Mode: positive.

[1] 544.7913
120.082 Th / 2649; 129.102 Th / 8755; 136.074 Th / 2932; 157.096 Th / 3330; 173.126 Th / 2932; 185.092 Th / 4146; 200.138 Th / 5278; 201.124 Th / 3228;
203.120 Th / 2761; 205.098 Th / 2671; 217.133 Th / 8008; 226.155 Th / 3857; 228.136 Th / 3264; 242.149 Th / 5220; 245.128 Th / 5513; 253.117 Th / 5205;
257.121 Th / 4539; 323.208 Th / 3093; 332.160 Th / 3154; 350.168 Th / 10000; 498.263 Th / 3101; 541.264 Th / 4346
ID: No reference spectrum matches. No formula scored well. Eluted at 3.7 min.

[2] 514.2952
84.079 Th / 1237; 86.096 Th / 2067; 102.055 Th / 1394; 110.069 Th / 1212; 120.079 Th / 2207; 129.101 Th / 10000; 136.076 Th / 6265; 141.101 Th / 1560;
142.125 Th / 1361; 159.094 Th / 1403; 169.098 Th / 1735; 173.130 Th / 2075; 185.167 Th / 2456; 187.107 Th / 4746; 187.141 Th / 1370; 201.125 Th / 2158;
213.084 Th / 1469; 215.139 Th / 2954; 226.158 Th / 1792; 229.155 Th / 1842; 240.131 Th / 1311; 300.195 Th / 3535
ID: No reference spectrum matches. No formula scored well. Fragments with one fitting formula: 136.076 C8H10NO+, 102.055 C4H8NO2+, 86.096 C5H12N+. Eluted at 3.7 min.

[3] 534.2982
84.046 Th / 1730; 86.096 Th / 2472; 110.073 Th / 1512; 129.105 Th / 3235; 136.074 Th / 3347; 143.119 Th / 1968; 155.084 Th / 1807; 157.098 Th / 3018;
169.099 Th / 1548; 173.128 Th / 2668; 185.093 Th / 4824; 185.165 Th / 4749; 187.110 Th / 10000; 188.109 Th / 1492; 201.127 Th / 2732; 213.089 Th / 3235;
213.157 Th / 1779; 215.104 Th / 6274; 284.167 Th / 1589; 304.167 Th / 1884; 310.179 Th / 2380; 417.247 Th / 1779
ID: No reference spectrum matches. No formula scored well. Fragments with one fitting formula: 86.096 C5H12N+. Eluted at 3.7 min.

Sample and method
Source: Mus musculus
Mass spectrometer: maXis
Study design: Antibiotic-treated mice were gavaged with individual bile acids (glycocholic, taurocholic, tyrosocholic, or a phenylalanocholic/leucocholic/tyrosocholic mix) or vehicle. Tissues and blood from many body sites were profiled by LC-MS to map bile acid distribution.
Sample metadata: health: healthy; material: stomach; extract: methanol-water (7:3); treatment: vehicle gavage; background: antibiotic treated (ampicillin, vancomycin, neomycin, metronidazole); method: C18 reverse phase, ESI positive, maXis Impact HD
Study: Antibiotic Mice All Tissue
Keywords: Antibiotics, Bile Acids, Mice tissue
